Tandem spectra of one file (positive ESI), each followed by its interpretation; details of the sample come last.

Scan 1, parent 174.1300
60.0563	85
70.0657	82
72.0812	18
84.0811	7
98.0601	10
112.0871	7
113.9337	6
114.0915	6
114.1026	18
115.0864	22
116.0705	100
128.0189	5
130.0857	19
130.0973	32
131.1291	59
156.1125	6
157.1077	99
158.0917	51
Fragments with one fitting formula: 84.0811 C5H10N+, 72.0812 C4H10N+, 70.0657 C4H8N+. Commonly read as 70.0657 (proline immonium), though other structures fit. Observed at 81 s.

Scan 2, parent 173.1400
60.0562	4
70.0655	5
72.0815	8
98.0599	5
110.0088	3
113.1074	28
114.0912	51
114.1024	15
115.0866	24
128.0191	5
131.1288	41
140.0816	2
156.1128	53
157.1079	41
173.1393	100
Likely Acetylagmatine, CC(=O)NCCCCNC(=N)N (C7H16N4O, [M+H]+). Confidence 0.74. Observed at 82 s.
Assigned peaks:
m/z 70.0655 C4H8N+
m/z 72.0815 C4H10N+
m/z 98.0599 C5H8NO+
m/z 113.1074 C6H13N2+
m/z 114.0912 C6H12NO+ from *CCCCNC(C)=O
m/z 114.1024 C5H12N3+ from *CCCCNC(=N)N
m/z 115.0866 C5H11N2O+
m/z 131.1288 C5H15N4+
m/z 156.1128 C7H14N3O+
m/z 157.1079 C6H13N4O+
m/z 173.1393 precursor
Possible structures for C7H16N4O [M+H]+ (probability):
Acetylagmatine, CC(=O)NCCCCNC(=N)N (0.74)
none of these (0.26)

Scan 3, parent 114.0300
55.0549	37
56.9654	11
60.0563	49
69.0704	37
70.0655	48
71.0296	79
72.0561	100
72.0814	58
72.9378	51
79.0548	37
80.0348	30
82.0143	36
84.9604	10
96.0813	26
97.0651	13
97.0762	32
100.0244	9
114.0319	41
Unassigned. Observed at 79 s.

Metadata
The study covers: Bacteria, Fungi
Mass spectrometer: Q Exactive Plus
Material: building material coupon swab
Setting: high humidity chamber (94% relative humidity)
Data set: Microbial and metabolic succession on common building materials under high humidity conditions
Tags: metabolomics, built environment
